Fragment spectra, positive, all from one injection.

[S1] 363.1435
(157.101,111) [C12H13+]
(171.117,125) [C13H15+ (C6H8O7 lost)]
(183.117,103) [C14H15+ (C5H8O7 lost)]
(197.096,102) [C14H13O+ (C5H10O6 lost)]
(211.112,118) [C15H15O+ (C4H8O6 lost)]
(213.127,97) [C15H17O+ (C4H6O6 lost)]
(215.106,114) [C14H15O2+ (C5H8O5 lost)]
(225.127,100) [C16H17O+ (C3H6O6 lost)]
(229.122,117) [C15H17O2+ (C4H6O5 lost)]
(239.107,104) [C16H15O2+ (C3H8O5 lost)]
(239.143,104) [C17H19O+ (C2H4O6 lost)]
(243.137,132) [C16H19O2+ (C3H4O5 lost)]
(253.122,111) [C17H17O2+ (C2H6O5 lost)]
(257.117,177) [C16H17O3+ (C3H6O4 lost)]
(257.154,121) [C17H21O2+ (C2H2O5 lost)]
(271.133,140) [C17H19O3+ (C2H4O4 lost)]
(285.113,145) [C17H17O4+ (C2H6O3 lost)]
(285.148,144) [C18H21O3+ (CH2O4 lost)]
(299.128,169) [C18H19O4+ (CH2O2 + H2O lost)]
(299.164,205)
(303.124,122) [C17H19O5+ (C2H4O2 lost)]
(317.139,199) [C18H21O5+ (CH2O2 lost)]
(317.175,128)
(327.122,107) [C19H19O5+ (2 H2O lost)]
(327.159,173)
(345.133,238) [C19H21O6+ (H2O lost)]
(345.171,260)
(363.142,999) [C19H23O7+ precursor]
ID: Ion C19H23O7+, likely [M+H]+ of C19H22O7; structure open. Retention 5.9 min.

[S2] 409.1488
(157.101,147) [C12H13+]
(201.091,158) [C13H13O2+]
(211.112,164) [C15H15O+ (C5H10O8 lost)]
(215.107,179) [C14H15O2+ (C6H10O7 lost)]
(229.122,168) [C15H17O2+ (C5H8O7 lost)]
(239.107,190) [C16H15O2+ (C4H10O7 lost)]
(241.122,146) [C16H17O2+ (C4H8O7 lost)]
(243.102,166) [C15H15O3+ (C5H10O6 lost)]
(257.117,227) [C16H17O3+ (C4H8O6 lost)]
(267.138,191) [C18H19O2+ (C2H6O7 lost)]
(271.097,168) [C16H15O4+ (C4H10O5 lost)]
(271.133,192) [C17H19O3+ (C3H6O6 lost)]
(285.112,252) [C17H17O4+ (C3H8O5 lost)]
(285.148,198) [C18H21O3+ (C2H4O6 lost)]
(299.128,210) [C18H19O4+ (C2H6O5 lost)]
(313.143,183) [C19H21O4+ (CH4O5 lost)]
(317.139,163) [C18H21O5+ (C2H4O4 lost)]
(327.122,155) [C19H19O5+ (CH6O4 lost)]
(327.159,204)
(331.117,204) [C18H19O6+ (C2H6O3 lost)]
(331.155,214) [C19H23O5+ (CH2O4 lost)]
(345.133,201) [C19H21O6+ (CH2O2 + H2O lost)]
(345.170,183)
(363.144,205) [C19H23O7+ (CH2O2 lost)]
(373.166,184)
(391.139,245) [C20H23O8+ (H2O lost)]
(391.177,264)
(409.147,999) [C20H25O9+ precursor]
ID: Ion C20H25O9+, likely [M+H]+ of C20H24O9; structure open. Retention 5.6 min.

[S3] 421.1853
(213.091,214) [C14H13O2+]
(225.127,226) [C16H17O+ (C6H12O7 lost)]
(227.107,221) [C15H15O2+ (C7H14O6 lost)]
(229.122,205) [C15H17O2+ (C7H12O6 lost)]
(241.122,255) [C16H17O2+ (C6H12O6 lost)]
(255.102,217) [C16H15O3+ (C6H14O5 lost)]
(255.139,225) [C17H19O2+ (C5H10O6 lost)]
(269.119,282)
(269.152,277)
(279.138,224) [C19H19O2+ (C3H10O6 lost)]
(283.133,292) [C18H19O3+ (C4H10O5 lost)]
(297.112,229)
(297.149,326) [C19H21O3+ (C3H8O5 lost)]
(301.144,209) [C18H21O4+ (C4H8O4 lost)]
(311.164,219) [C20H23O3+ (C2H6O5 lost)]
(315.123,200) [C18H19O5+ (C4H10O3 lost)]
(315.159,273) [C19H23O4+ (C3H6O4 lost)]
(325.144,276) [C20H21O4+ (C2H8O4 lost)]
(329.138,206) [C19H21O5+ (C3H8O3 lost)]
(339.159,256) [C21H23O4+ (CH6O4 lost)]
(343.154,341) [C20H23O5+ (C2H6O3 lost)]
(357.170,477) [C21H25O5+ (CH2O2 + H2O lost)]
(371.152,195)
(375.183,242)
(385.165,327) [C22H25O6+ (2 H2O lost)]
(403.136,240)
(403.179,542)
(421.190,999) [C22H29O8+ precursor]
ID: Ion C22H29O8+, likely [M+H]+ of C22H28O8; structure open. Retention 5.9 min.

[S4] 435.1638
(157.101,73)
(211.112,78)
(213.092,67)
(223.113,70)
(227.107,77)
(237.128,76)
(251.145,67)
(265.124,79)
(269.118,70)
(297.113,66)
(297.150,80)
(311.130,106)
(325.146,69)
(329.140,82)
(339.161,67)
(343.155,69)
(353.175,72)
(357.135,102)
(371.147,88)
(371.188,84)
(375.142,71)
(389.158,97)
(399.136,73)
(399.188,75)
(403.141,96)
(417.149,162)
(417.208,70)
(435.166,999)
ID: Likely metal adduct ion. Retention 5.7 min.

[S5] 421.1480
(157.101,87) [C12H13+]
(211.112,77) [C15H15O+]
(227.107,85) [C15H15O2+ (C6H10O7 lost)]
(237.128,74) [C17H17O+ (C4H8O8 lost)]
(241.123,80) [C16H17O2+ (C5H8O7 lost)]
(253.122,75) [C17H17O2+ (C4H8O7 lost)]
(255.138,83) [C17H19O2+ (C4H6O7 lost)]
(269.117,72) [C17H17O3+ (C4H8O6 lost)]
(283.133,114) [C18H19O3+ (C3H6O6 lost)]
(297.112,84) [C18H17O4+ (C3H8O5 lost)]
(297.149,102) [C19H21O3+ (C2H4O6 lost)]
(311.128,72) [C19H19O4+ (C2H6O5 lost)]
(311.164,70)
(315.123,76) [C18H19O5+ (C3H6O4 lost)]
(315.160,72) [C19H23O4+ (C2H2O5 lost)]
(325.144,97) [C20H21O4+ (CH4O5 lost)]
(329.139,98) [C19H21O5+ (C2H4O4 lost)]
(339.159,92)
(343.119,99)
(343.151,90)
(357.131,91)
(357.172,107)
(361.126,68)
(375.140,89)
(385.166,104)
(403.138,122) [C21H23O8+ (H2O lost)]
(403.182,148)
(421.147,999) [C21H25O9+ precursor]
ID: Ion formula probably C21H25O9+. This scan alone may not settle the call. Retention 5.6 min.

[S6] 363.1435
(171.117,149) [C13H15+ (C6H8O7 lost)]
(183.116,157) [C14H15+ (C5H8O7 lost)]
(197.096,141) [C14H13O+ (C5H10O6 lost)]
(197.132,143) [C15H17+ (C4H6O7 lost)]
(211.112,158) [C15H15O+ (C4H8O6 lost)]
(215.107,149) [C14H15O2+ (C5H8O5 lost)]
(229.122,173) [C15H17O2+ (C4H6O5 lost)]
(239.107,171) [C16H15O2+ (C3H8O5 lost)]
(239.143,136) [C17H19O+ (C2H4O6 lost)]
(243.102,141) [C15H15O3+ (C4H8O4 lost)]
(243.138,160) [C16H19O2+ (C3H4O5 lost)]
(253.122,142) [C17H17O2+ (C2H6O5 lost)]
(257.118,187) [C16H17O3+ (C3H6O4 lost)]
(257.154,175) [C17H21O2+ (C2H2O5 lost)]
(271.133,191) [C17H19O3+ (C2H4O4 lost)]
(281.153,155)
(285.113,194) [C17H17O4+ (C2H6O3 lost)]
(285.149,171) [C18H21O3+ (CH2O4 lost)]
(299.128,223) [C18H19O4+ (CH2O2 + H2O lost)]
(299.164,264)
(303.123,164) [C17H19O5+ (C2H4O2 lost)]
(317.139,270) [C18H21O5+ (CH2O2 lost)]
(317.175,197)
(327.122,147) [C19H19O5+ (2 H2O lost)]
(327.159,196)
(345.133,307) [C19H21O6+ (H2O lost)]
(345.170,290)
(363.143,999) [C19H23O7+ precursor]
ID: Ion C19H23O7+, likely [M+H]+ of C19H22O7; structure open. Retention 5.6 min.

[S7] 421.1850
(171.117,237) [C13H15+]
(211.112,276) [C15H15O+]
(215.107,223) [C14H15O2+]
(223.113,245)
(227.107,239) [C15H15O2+ (C7H14O6 lost)]
(241.123,286) [C16H17O2+ (C6H12O6 lost)]
(255.138,267) [C17H19O2+ (C5H10O6 lost)]
(269.118,253) [C17H17O3+ (C5H12O5 lost)]
(269.154,233) [C18H21O2+ (C4H8O6 lost)]
(283.133,327) [C18H19O3+ (C4H10O5 lost)]
(297.113,230)
(297.149,305) [C19H21O3+ (C3H8O5 lost)]
(311.127,264) [C19H19O4+ (C3H10O4 lost)]
(311.164,242) [C20H23O3+ (C2H6O5 lost)]
(315.127,250)
(315.155,243)
(325.143,325) [C20H21O4+ (C2H8O4 lost)]
(329.138,234) [C19H21O5+ (C3H8O3 lost)]
(329.175,234) [C20H25O4+ (C2H4O4 lost)]
(339.159,279) [C21H23O4+ (CH6O4 lost)]
(343.117,250) [C19H19O6+ (C3H10O2 lost)]
(343.155,323) [C20H23O5+ (C2H6O3 lost)]
(357.135,241)
(357.170,384) [C21H25O5+ (CH2O2 + H2O lost)]
(385.165,399) [C22H25O6+ (2 H2O lost)]
(403.137,441)
(403.183,486)
(421.190,999) [C22H29O8+ precursor]
ID: Ion C22H29O8+, likely [M+H]+ of C22H28O8; structure open. Retention 5.8 min.

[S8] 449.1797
(107.085,384) [C8H11+]
(109.065,409) [C7H9O+]
(119.085,447) [C9H11+]
(157.101,497) [C12H13+]
(161.096,380) [C11H13O+]
(227.107,423) [C15H15O2+]
(241.122,385) [C16H17O2+]
(251.144,397) [C18H19O+ (C5H10O8 lost)]
(265.122,379) [C18H17O2+ (C5H12O7 lost)]
(267.103,392)
(279.138,385) [C19H19O2+ (C4H10O7 lost)]
(283.133,496) [C18H19O3+ (C5H10O6 lost)]
(297.149,383) [C19H21O3+ (C4H8O6 lost)]
(307.133,472) [C20H19O3+ (C3H10O6 lost)]
(311.127,434) [C19H19O4+ (C4H10O5 lost)]
(325.143,698) [C20H21O4+ (C3H8O5 lost)]
(339.159,534) [C21H23O4+ (C2H6O5 lost)]
(343.154,489) [C20H23O5+ (C3H6O4 lost)]
(353.139,470) [C21H21O5+ (C2H8O4 lost)]
(357.134,394) [C20H21O6+ (C3H8O3 lost)]
(367.152,423)
(371.150,554)
(385.165,777) [C22H25O6+ (CH2O2 + H2O lost)]
(389.163,420)
(403.178,613)
(413.157,688)
(417.160,418)
(431.173,999)
ID: The ion is C23H29O9+. This scan alone may not settle the call. Retention 5.7 min.

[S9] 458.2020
(229.122,261) [C15H17O2+]
(243.102,275) [C15H15O3+]
(257.117,344)
(271.133,342)
(285.112,374)
(299.128,397) [C18H19O4+ (C3H13NO6 lost)]
(303.123,318)
(313.107,263) [C18H17O5+ (C3H15NO5 lost)]
(313.143,360) [C19H21O4+ (C2H11NO6 lost)]
(317.102,250)
(317.138,498) [C18H21O5+ (C3H11NO5 lost)]
(327.122,363) [C19H19O5+ (C2H13NO5 lost)]
(331.117,316) [C18H19O6+ (C3H13NO4 lost)]
(331.154,315) [C19H23O5+ (C2H9NO5 lost)]
(345.133,670) [C19H21O6+ (C2H11NO4 lost)]
(349.128,258) [C18H21O7+ (C3H11NO3 lost)]
(359.149,503) [C20H23O6+ (CH9NO4 lost)]
(363.144,699) [C19H23O7+ (C2H9NO3 lost)]
(373.127,356) [C20H21O7+ (CH11NO3 lost)]
(377.160,641) [C20H25O7+ (CH7NO3 lost)]
(381.158,269)
(391.140,516)
(395.174,396)
(405.154,849) [C21H25O8+ (2 H2O + NH3 lost)]
(409.155,327)
(417.153,290)
(423.167,999)
(441.182,309)
ID: Ion C21H32NO10+, likely [M+NH4]+ of C21H28O10; structure open. Retention 5.6 min.

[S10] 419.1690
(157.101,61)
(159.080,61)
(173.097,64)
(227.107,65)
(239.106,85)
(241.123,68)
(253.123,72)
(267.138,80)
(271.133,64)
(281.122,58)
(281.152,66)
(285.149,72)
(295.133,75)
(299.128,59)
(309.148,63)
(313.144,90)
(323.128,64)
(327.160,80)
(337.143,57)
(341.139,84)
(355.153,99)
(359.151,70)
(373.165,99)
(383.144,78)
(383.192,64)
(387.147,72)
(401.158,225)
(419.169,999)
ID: Likely metal adduct ion. Retention 5.9 min.

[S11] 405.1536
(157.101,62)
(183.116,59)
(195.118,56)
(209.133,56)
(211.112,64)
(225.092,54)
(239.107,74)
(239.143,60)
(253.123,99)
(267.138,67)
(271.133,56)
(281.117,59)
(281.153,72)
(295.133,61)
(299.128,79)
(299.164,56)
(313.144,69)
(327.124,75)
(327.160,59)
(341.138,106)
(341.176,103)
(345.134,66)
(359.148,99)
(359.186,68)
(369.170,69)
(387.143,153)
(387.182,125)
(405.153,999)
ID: Reads as calcium adduct ion (CaC15H29N2O8+). Retention 5.8 min.

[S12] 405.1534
(157.101,70) [C12H13+]
(195.117,58) [C15H15+]
(211.112,73) [C15H15O+ (C6H10O7 lost)]
(225.127,63) [C16H17O+ (C5H8O7 lost)]
(227.107,59) [C15H15O2+ (C6H10O6 lost)]
(239.107,69) [C16H15O2+ (C5H10O6 lost)]
(239.144,60) [C17H19O+ (C4H6O7 lost)]
(253.122,76) [C17H17O2+ (C4H8O6 lost)]
(267.103,68)
(267.136,86)
(281.117,88) [C18H17O3+ (C3H8O5 lost)]
(281.154,71) [C19H21O2+ (C2H4O6 lost)]
(285.113,68)
(295.133,63) [C19H19O3+ (C2H6O5 lost)]
(299.128,94) [C18H19O4+ (C3H6O4 lost)]
(313.144,105) [C19H21O4+ (C2H4O4 lost)]
(327.123,87) [C19H19O5+ (C2H6O3 lost)]
(327.160,63) [C20H23O4+ (CH2O4 lost)]
(341.141,96)
(341.170,79)
(345.135,88)
(359.149,121) [C20H23O6+ (CH2O2 lost)]
(359.189,62)
(369.171,90)
(373.130,66)
(387.143,160) [C21H23O7+ (H2O lost)]
(387.183,131)
(405.153,999) [C21H25O8+ precursor]
ID: The ion is C21H25O8+. This scan alone may not settle the call. Retention 5.7 min.

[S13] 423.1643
(201.091,139) [C13H13O2+]
(211.112,165) [C15H15O+]
(215.107,143) [C14H15O2+]
(229.122,144) [C15H17O2+ (C6H10O7 lost)]
(239.107,154) [C16H15O2+ (C5H12O7 lost)]
(243.101,131) [C15H15O3+ (C6H12O6 lost)]
(253.123,145) [C17H17O2+ (C4H10O7 lost)]
(257.117,176) [C16H17O3+ (C5H10O6 lost)]
(271.133,173) [C17H19O3+ (C4H8O6 lost)]
(281.117,135) [C18H17O3+ (C3H10O6 lost)]
(285.113,165) [C17H17O4+ (C4H10O5 lost)]
(285.149,147) [C18H21O3+ (C3H6O6 lost)]
(299.128,196) [C18H19O4+ (C3H8O5 lost)]
(303.123,126) [C17H19O5+ (C4H8O4 lost)]
(313.144,155) [C19H21O4+ (C2H6O5 lost)]
(317.139,163) [C18H21O5+ (C3H6O4 lost)]
(327.123,198) [C19H19O5+ (C2H8O4 lost)]
(327.160,137) [C20H23O4+ (CH4O5 lost)]
(331.154,134) [C19H23O5+ (C2H4O4 lost)]
(341.138,162) [C20H21O5+ (CH6O4 lost)]
(341.176,132)
(345.133,224) [C19H21O6+ (C2H6O3 lost)]
(359.149,227) [C20H23O6+ (CH2O2 + H2O lost)]
(377.159,213) [C20H25O7+ (CH2O2 lost)]
(387.138,152)
(391.137,131)
(405.150,218)
(423.164,999) [C21H27O9+ precursor]
ID: Ion C21H27O9+, likely [M+H]+ of C21H26O9; structure open. Retention 5.8 min.

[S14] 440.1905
(239.107,200) [C16H15O2+]
(241.123,224) [C16H17O2+ (C5H13NO7 lost)]
(255.137,200) [C17H19O2+ (C4H11NO7 lost)]
(257.119,201)
(271.133,290) [C17H19O3+ (C4H11NO6 lost)]
(281.117,224) [C18H17O3+ (C3H13NO6 lost)]
(285.112,239)
(285.148,203) [C18H21O3+ (C3H9NO6 lost)]
(299.128,350) [C18H19O4+ (C3H11NO5 lost)]
(303.122,193) [C17H19O5+ (C4H11NO4 lost)]
(313.144,268) [C19H21O4+ (C2H9NO5 lost)]
(317.139,260) [C18H21O5+ (C3H9NO4 lost)]
(327.123,316) [C19H19O5+ (C2H11NO4 lost)]
(331.117,204) [C18H19O6+ (C3H11NO3 lost)]
(331.154,229) [C19H23O5+ (C2H7NO4 lost)]
(341.138,362) [C20H21O5+ (CH9NO4 lost)]
(345.133,496) [C19H21O6+ (C2H9NO3 lost)]
(359.149,588) [C20H23O6+ (CH7NO3 lost)]
(359.186,222)
(363.144,284) [C19H23O7+ (C2H7NO2 lost)]
(373.127,277) [C20H21O7+ (CH9NO2 lost)]
(377.160,554) [C20H25O7+ (CH5NO2 lost)]
(387.139,518)
(387.189,330) [C18H29NO8+•]
(391.139,259) [C20H23O8+ (CH7NO lost)]
(405.152,999)
(405.193,212)
(423.165,673) [C21H27O9+ (NH3 lost)]
ID: The ion is C21H30NO9+. Retention 5.7 min.

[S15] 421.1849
(157.101,256) [C12H13+]
(183.116,241) [C14H15+]
(211.112,241) [C15H15O+]
(213.091,268) [C14H13O2+]
(225.128,262) [C16H17O+ (C6H12O7 lost)]
(227.107,272) [C15H15O2+ (C7H14O6 lost)]
(241.122,309) [C16H17O2+ (C6H12O6 lost)]
(255.138,314) [C17H19O2+ (C5H10O6 lost)]
(269.117,320) [C17H17O3+ (C5H12O5 lost)]
(283.133,360) [C18H19O3+ (C4H10O5 lost)]
(297.112,359)
(297.149,336) [C19H21O3+ (C3H8O5 lost)]
(311.127,300) [C19H19O4+ (C3H10O4 lost)]
(311.164,243) [C20H23O3+ (C2H6O5 lost)]
(315.123,286) [C18H19O5+ (C4H10O3 lost)]
(325.144,255) [C20H21O4+ (C2H8O4 lost)]
(329.139,337) [C19H21O5+ (C3H8O3 lost)]
(339.160,282) [C21H23O4+ (CH6O4 lost)]
(343.117,303) [C19H19O6+ (C3H10O2 lost)]
(343.155,394)
(357.132,288)
(357.172,382)
(375.143,332)
(385.167,331)
(389.120,247)
(403.129,526)
(403.184,533)
(421.190,999) [C22H29O8+ precursor]
ID: Ion C22H29O8+, likely [M+H]+ of C22H28O8; structure open. This scan alone may not settle the call. Retention 5.6 min.

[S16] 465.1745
(83.049,84) [C5H7O+]
(95.049,83) [C6H7O+]
(109.065,79) [C7H9O+]
(163.075,80) [C10H11O2+]
(199.111,79)
(201.091,79) [C13H13O2+]
(253.122,80) [C17H17O2+]
(267.138,78) [C18H19O2+ (C5H10O8 lost)]
(269.117,93) [C17H17O3+ (C6H12O7 lost)]
(295.132,94) [C19H19O3+ (C4H10O7 lost)]
(309.148,103) [C20H21O3+ (C3H8O7 lost)]
(313.143,89) [C19H21O4+ (C4H8O6 lost)]
(323.128,93) [C20H19O4+ (C3H10O6 lost)]
(327.124,85)
(337.144,82) [C21H21O4+ (C2H8O6 lost)]
(341.138,127) [C20H21O5+ (C3H8O5 lost)]
(355.155,99) [C21H23O5+ (C2H6O5 lost)]
(359.149,85) [C20H23O6+ (C3H6O4 lost)]
(369.131,149)
(373.169,83)
(383.144,91)
(387.140,121)
(401.157,125)
(419.167,109)
(429.147,106)
(433.152,102)
(447.160,177)
(465.175,999) [C23H29O10+ precursor]
ID: Ion C23H29O10+, likely [M+H]+ of C23H28O10; structure open. This scan alone may not settle the call. Retention 5.6 min.

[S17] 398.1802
(171.117,131) [C13H15+]
(173.096,142) [C12H13O+]
(215.107,166) [C14H15O2+ (C5H13NO6 lost)]
(229.122,184) [C15H17O2+ (C4H11NO6 lost)]
(231.137,131)
(243.138,171) [C16H19O2+ (C3H9NO6 lost)]
(257.117,255) [C16H17O3+ (C3H11NO5 lost)]
(259.133,129) [C16H19O3+ (C3H9NO5 lost)]
(271.132,245) [C17H19O3+ (C2H9NO5 lost)]
(273.148,143) [C17H21O3+ (C2H7NO5 lost)]
(275.127,213) [C16H19O4+ (C3H9NO4 lost)]
(285.111,258) [C17H17O4+ (C2H11NO4 lost)]
(289.143,285) [C17H21O4+ (C2H7NO4 lost)]
(299.127,286) [C18H19O4+ (CH9NO4 lost)]
(299.163,137)
(303.122,375) [C17H19O5+ (C2H9NO3 lost)]
(317.137,558)
(317.174,194)
(321.133,173) [C17H21O6+ (C2H7NO2 lost)]
(331.116,206)
(335.149,526) [C18H23O6+ (CH5NO2 lost)]
(345.132,447)
(345.170,229)
(349.127,214) [C18H21O7+ (CH7NO lost)]
(363.142,999)
(363.181,276)
(381.154,668) [C19H25O8+ (NH3 lost)]
(398.183,161) [C19H28NO8+ precursor]
ID: Ion C19H28NO8+, likely [M+NH4]+ of C19H24O8; structure open. Retention 5.5 min.

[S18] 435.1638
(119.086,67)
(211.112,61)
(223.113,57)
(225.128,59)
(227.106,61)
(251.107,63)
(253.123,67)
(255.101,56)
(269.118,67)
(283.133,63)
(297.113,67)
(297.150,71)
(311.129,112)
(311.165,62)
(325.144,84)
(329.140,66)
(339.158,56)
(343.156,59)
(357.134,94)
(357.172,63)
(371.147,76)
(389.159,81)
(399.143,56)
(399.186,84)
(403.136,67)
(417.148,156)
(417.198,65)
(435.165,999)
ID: Likely metal adduct ion. Retention 5.9 min.

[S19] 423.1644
(173.096,130) [C12H13O+]
(215.107,154) [C14H15O2+]
(227.107,130) [C15H15O2+ (C6H12O7 lost)]
(229.122,150) [C15H17O2+ (C6H10O7 lost)]
(239.107,190) [C16H15O2+ (C5H12O7 lost)]
(243.102,144) [C15H15O3+ (C6H12O6 lost)]
(253.123,136) [C17H17O2+ (C4H10O7 lost)]
(257.117,150) [C16H17O3+ (C5H10O6 lost)]
(267.103,132)
(271.133,191) [C17H19O3+ (C4H8O6 lost)]
(281.117,138) [C18H17O3+ (C3H10O6 lost)]
(285.112,168) [C17H17O4+ (C4H10O5 lost)]
(299.128,246) [C18H19O4+ (C3H8O5 lost)]
(313.107,124) [C18H17O5+ (C3H10O4 lost)]
(313.144,165) [C19H21O4+ (C2H6O5 lost)]
(317.138,169) [C18H21O5+ (C3H6O4 lost)]
(327.123,226) [C19H19O5+ (C2H8O4 lost)]
(327.160,123) [C20H23O4+ (CH4O5 lost)]
(331.154,142) [C19H23O5+ (C2H4O4 lost)]
(341.138,164) [C20H21O5+ (CH6O4 lost)]
(341.176,120)
(345.134,234) [C19H21O6+ (C2H6O3 lost)]
(359.149,248) [C20H23O6+ (CH2O2 + H2O lost)]
(377.160,181) [C20H25O7+ (CH2O2 lost)]
(387.141,186)
(391.139,143) [C20H23O8+ (CH4O lost)]
(405.152,313)
(423.164,999) [C21H27O9+ precursor]
ID: Ion C21H27O9+, likely [M+H]+ of C21H26O9; structure open. Retention 5.6 min.

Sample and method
Source given for the study: environmental samples
Mass spectrometer: Q Exactive
This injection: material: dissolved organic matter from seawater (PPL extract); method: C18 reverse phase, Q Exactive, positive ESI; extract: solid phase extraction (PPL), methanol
Dataset: Lab ETNP 2017 and 2018
Accession: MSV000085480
